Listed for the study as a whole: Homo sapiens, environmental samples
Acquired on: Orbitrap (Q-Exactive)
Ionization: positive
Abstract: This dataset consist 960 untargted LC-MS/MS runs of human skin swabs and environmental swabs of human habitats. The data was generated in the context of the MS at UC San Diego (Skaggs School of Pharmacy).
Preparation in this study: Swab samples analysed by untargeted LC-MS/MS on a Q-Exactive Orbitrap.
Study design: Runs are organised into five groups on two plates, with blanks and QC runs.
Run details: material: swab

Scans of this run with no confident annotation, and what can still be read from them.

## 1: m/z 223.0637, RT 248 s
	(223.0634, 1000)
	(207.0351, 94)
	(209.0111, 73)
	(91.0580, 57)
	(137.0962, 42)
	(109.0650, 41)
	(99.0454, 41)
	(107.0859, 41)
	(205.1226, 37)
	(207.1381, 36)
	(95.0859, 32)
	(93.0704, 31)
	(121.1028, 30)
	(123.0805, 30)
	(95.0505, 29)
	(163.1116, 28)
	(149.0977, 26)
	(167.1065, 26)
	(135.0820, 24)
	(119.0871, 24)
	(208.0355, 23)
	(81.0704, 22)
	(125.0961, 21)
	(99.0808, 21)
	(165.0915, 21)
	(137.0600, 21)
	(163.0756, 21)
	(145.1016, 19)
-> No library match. Formula: undetermined. By mass alone: 109.0650 C7H9O+, 107.0859 C8H11+, 99.0808 C6H11O+, 95.0859 C7H11+, 93.0704 C7H9+, 81.0704 C6H9+.

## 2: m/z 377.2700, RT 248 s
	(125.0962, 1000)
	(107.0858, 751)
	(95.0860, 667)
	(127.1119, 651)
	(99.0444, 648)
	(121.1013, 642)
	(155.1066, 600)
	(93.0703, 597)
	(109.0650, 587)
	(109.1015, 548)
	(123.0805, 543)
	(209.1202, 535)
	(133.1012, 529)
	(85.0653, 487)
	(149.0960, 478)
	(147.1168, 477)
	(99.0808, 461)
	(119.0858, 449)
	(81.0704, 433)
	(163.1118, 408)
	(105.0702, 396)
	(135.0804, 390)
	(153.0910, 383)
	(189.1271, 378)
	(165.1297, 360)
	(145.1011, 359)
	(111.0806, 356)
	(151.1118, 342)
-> Best ion formula, uncertain: C23H37O4+. A better scan would help confirm this. Confidence 0.62.

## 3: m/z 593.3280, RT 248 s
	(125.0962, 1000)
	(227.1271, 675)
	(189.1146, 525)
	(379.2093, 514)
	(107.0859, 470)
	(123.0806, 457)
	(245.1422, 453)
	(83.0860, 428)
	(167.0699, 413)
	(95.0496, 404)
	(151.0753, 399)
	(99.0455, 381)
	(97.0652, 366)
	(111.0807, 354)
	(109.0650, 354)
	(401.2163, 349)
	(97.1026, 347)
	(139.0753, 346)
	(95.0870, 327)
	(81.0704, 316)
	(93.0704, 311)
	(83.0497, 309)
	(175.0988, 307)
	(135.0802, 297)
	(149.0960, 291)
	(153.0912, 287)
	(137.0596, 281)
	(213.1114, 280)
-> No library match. Formula: undetermined. By mass alone: 111.0807 C7H11O+, 109.0650 C7H9O+, 107.0859 C8H11+, 97.0652 C6H9O+, 95.0496 C6H7O+, 93.0704 C7H9+, 83.0860 C6H11+, 81.0704 C6H9+.

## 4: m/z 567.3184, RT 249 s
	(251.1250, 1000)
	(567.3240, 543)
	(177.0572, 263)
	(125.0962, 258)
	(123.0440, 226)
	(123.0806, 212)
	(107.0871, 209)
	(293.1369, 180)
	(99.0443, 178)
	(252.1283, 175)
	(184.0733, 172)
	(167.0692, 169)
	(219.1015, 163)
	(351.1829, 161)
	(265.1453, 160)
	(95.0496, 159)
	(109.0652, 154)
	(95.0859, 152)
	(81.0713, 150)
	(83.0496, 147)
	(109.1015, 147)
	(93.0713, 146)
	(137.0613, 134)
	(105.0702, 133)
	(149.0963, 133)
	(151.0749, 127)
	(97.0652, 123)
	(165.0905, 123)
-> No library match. Formula: undetermined. By mass alone: 109.1015 C8H13+, 109.0652 C7H9O+, 105.0702 C8H9+, 99.0443 C5H7O2+, 97.0652 C6H9O+, 95.0859 C7H11+, 95.0496 C6H7O+, 83.0496 C5H7O+.

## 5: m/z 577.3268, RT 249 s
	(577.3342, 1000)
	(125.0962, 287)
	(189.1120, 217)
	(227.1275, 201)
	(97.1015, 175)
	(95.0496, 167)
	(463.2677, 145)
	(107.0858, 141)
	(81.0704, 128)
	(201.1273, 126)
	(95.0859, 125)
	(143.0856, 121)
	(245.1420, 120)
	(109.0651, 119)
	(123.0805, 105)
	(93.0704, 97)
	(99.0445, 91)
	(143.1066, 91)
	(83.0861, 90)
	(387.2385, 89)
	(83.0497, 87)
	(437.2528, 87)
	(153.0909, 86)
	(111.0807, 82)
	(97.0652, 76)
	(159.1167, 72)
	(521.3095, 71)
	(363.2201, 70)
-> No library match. Formula: undetermined. By mass alone: 143.0856 C11H11+, 109.0651 C7H9O+, 107.0858 C8H11+, 97.1015 C7H13+, 95.0859 C7H11+, 95.0496 C6H7O+, 93.0704 C7H9+, 81.0704 C6H9+.

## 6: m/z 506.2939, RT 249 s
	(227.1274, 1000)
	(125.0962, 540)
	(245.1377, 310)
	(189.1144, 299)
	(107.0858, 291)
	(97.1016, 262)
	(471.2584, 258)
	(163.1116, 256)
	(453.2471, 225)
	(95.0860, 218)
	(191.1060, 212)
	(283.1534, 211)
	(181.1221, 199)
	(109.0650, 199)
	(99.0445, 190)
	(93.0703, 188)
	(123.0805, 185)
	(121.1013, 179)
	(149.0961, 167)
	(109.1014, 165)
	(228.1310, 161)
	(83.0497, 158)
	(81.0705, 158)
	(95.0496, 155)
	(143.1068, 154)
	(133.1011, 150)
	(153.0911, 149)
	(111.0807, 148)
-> Best ion formula, uncertain: C24H44NO10+. Confidence 0.88.

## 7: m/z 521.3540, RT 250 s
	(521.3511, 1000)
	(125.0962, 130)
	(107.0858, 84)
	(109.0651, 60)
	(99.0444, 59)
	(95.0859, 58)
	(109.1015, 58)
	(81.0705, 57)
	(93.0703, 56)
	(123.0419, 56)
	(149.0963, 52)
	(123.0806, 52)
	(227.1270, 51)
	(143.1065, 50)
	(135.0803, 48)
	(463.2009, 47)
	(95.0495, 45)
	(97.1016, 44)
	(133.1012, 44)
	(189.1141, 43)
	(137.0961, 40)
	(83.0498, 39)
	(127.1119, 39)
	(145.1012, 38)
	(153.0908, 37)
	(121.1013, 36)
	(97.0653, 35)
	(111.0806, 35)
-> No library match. Formula: undetermined. By mass alone: 109.1015 C8H13+, 109.0651 C7H9O+, 107.0858 C8H11+, 99.0444 C5H7O2+, 95.0859 C7H11+, 95.0495 C6H7O+, 93.0703 C7H9+, 81.0705 C6H9+.

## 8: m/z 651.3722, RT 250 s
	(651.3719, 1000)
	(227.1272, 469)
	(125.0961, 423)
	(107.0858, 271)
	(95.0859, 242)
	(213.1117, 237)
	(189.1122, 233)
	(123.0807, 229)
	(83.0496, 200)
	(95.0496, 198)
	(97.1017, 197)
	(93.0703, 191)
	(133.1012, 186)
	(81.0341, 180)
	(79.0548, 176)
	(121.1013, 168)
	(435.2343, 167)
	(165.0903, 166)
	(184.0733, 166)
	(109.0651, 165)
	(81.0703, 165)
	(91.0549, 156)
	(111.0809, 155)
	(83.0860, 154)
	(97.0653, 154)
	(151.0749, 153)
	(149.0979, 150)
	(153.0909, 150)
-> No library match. Formula candidates: C35H55O11+ (96% of fragment height). If right, neutral C35H54O11, [M+H]+. By mass alone: 107.0858 C8H11+, 97.1017 C7H13+, 95.0859 C7H11+, 95.0496 C6H7O+, 93.0703 C7H9+, 83.0496 C5H7O+, 81.0341 C5H5O+, 79.0548 C6H7+.

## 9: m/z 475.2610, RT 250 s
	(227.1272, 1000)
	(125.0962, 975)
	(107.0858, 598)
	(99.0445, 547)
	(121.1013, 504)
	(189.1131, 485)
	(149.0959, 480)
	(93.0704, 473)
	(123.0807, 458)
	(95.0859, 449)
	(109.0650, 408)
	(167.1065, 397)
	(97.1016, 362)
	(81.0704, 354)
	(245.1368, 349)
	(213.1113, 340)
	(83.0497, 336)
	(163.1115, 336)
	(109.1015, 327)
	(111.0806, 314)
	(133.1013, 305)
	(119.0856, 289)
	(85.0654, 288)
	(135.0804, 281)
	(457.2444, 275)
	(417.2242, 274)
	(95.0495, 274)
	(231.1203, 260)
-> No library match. Formula candidates: C26H39N2O4S+ (100% of fragment height). By mass alone: 109.0650 C7H9O+, 107.0858 C8H11+, 99.0445 C5H7O2+, 97.1016 C7H13+, 95.0859 C7H11+, 93.0704 C7H9+, 83.0497 C5H7O+, 81.0704 C6H9+.

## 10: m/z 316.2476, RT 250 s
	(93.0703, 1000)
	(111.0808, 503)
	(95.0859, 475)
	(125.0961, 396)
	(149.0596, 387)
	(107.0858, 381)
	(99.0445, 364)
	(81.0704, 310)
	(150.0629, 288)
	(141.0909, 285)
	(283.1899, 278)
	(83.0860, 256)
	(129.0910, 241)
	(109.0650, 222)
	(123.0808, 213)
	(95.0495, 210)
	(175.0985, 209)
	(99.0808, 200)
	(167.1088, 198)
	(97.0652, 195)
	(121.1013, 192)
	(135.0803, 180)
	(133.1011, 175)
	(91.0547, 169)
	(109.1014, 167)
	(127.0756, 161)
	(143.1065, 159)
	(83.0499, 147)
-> Best ion formula, uncertain: C17H34NO4+. Confidence 0.59.

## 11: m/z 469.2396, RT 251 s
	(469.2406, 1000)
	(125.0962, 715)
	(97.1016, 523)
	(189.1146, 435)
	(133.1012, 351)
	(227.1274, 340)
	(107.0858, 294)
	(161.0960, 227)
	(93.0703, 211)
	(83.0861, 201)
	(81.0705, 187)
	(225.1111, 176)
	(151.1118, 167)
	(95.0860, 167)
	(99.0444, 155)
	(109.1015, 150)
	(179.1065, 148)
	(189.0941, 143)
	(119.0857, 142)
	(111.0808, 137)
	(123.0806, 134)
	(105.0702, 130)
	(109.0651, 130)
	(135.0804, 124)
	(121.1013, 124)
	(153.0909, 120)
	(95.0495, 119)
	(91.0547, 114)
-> Likely formula C22H38O9 ([M+Na]+, ion C22H38NaO9+). A better scan would help confirm this. Confidence 0.82.

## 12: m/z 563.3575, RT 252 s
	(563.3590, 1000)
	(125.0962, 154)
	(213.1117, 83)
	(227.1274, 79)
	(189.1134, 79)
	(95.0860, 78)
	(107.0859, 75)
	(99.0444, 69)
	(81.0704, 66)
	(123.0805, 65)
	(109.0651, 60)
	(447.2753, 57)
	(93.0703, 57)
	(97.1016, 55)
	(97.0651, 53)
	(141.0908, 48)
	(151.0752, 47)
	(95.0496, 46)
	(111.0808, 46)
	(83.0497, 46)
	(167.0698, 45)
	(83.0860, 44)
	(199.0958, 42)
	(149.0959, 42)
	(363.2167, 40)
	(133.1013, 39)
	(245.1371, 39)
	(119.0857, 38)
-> Best ion formula, uncertain: C30H52NaO8+. This ion alone may not settle the call. Confidence 0.53.

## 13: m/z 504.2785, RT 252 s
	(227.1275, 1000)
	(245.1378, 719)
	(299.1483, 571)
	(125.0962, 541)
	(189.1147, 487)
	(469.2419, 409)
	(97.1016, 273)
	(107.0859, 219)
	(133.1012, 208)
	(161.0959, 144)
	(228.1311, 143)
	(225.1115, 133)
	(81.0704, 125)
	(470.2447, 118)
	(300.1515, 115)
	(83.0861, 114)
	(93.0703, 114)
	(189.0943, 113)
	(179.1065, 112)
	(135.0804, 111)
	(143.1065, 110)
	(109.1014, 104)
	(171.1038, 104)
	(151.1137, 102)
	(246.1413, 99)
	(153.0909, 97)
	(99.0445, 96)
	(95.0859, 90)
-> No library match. Formula candidates: C28H42NO5S+ (89% of fragment height). Neutral losses: H2O + NH3 to 469.2419. By mass alone: 109.1014 C8H13+, 107.0859 C8H11+, 99.0445 C5H7O2+, 97.1016 C7H13+, 95.0859 C7H11+, 93.0703 C7H9+, 83.0861 C6H11+, 81.0704 C6H9+.

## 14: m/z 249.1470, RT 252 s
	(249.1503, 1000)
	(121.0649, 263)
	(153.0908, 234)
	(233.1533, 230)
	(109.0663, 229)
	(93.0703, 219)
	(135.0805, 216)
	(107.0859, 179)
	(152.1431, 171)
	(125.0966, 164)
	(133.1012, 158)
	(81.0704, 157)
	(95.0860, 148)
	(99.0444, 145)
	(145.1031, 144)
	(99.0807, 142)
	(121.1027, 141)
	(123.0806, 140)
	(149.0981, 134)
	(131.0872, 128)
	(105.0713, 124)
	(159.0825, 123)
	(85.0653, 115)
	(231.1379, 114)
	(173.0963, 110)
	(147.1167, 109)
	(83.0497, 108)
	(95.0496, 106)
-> The ion is C15H21O3+. A better scan would help confirm this. Confidence 0.91.

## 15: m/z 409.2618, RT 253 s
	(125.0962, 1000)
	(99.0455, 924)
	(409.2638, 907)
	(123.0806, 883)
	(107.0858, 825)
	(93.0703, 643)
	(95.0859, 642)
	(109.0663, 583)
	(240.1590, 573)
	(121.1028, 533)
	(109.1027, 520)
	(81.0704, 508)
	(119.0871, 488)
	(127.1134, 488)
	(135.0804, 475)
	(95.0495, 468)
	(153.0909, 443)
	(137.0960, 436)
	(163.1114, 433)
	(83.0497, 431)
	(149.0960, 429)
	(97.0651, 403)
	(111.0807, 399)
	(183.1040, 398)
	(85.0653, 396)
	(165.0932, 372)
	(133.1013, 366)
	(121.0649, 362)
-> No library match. Formula: undetermined. By mass alone: 111.0807 C7H11O+, 107.0858 C8H11+, 97.0651 C6H9O+, 95.0859 C7H11+, 95.0495 C6H7O+, 93.0703 C7H9+, 83.0497 C5H7O+, 81.0704 C6H9+.

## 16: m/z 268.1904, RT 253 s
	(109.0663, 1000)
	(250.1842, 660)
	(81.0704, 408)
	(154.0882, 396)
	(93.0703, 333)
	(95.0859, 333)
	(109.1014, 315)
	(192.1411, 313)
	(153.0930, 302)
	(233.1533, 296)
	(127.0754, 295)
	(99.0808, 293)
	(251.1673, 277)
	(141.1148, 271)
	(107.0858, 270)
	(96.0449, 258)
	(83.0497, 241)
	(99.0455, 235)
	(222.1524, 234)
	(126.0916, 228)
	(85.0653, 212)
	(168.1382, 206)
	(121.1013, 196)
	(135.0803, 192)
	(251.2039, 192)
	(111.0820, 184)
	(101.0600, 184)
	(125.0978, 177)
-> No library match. Formula: undetermined. Neutral losses: H2O + NH3 to 233.1533. By mass alone: 109.1014 C8H13+, 107.0858 C8H11+, 99.0808 C6H11O+, 96.0449 C5H6NO+, 95.0859 C7H11+, 93.0703 C7H9+, 83.0497 C5H7O+, 81.0704 C6H9+.

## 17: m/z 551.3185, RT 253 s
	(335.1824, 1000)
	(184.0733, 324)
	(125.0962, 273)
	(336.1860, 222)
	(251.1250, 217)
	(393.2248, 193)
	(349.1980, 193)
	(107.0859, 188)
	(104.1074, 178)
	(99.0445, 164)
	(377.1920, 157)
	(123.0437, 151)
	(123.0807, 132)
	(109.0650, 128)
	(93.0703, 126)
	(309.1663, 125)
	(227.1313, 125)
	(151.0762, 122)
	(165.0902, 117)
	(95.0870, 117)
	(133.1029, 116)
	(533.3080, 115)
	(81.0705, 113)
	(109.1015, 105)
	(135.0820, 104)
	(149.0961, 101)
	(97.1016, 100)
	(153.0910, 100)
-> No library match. Formula: undetermined. Neutral losses: H2O to 533.3080. By mass alone: 151.0762 C9H11O2+, 109.1015 C8H13+, 109.0650 C7H9O+, 107.0859 C8H11+, 104.1074 C5H14NO+, 99.0445 C5H7O2+, 93.0703 C7H9+, 81.0705 C6H9+. Often a marker: 104.1074 (choline); isomers are possible.

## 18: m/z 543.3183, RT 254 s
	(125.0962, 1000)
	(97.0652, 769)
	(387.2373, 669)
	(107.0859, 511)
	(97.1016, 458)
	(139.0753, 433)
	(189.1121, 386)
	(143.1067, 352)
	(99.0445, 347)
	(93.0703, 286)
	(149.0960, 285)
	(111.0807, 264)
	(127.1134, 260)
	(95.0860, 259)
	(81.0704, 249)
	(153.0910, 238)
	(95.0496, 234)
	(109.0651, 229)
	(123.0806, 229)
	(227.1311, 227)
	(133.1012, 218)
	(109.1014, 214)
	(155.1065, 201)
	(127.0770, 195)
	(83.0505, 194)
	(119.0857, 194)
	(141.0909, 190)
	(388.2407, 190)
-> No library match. Formula candidates: C28H47O10+ (92% of fragment height). By mass alone: 111.0807 C7H11O+, 107.0859 C8H11+, 99.0445 C5H7O2+, 97.1016 C7H13+, 97.0652 C6H9O+, 95.0860 C7H11+, 93.0703 C7H9+, 81.0704 C6H9+.

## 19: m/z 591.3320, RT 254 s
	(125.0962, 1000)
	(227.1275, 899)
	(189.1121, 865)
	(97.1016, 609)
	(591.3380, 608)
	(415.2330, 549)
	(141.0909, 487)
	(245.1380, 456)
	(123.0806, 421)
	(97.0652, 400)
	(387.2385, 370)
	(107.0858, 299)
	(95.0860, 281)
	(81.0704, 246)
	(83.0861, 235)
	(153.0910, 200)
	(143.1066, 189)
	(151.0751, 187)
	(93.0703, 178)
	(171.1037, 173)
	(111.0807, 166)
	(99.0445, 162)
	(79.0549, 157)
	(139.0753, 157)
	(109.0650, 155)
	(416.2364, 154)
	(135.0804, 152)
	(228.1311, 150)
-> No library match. Formula: undetermined. By mass alone: 111.0807 C7H11O+, 107.0858 C8H11+, 97.1016 C7H13+, 97.0652 C6H9O+, 95.0860 C7H11+, 93.0703 C7H9+, 83.0861 C6H11+, 81.0704 C6H9+.
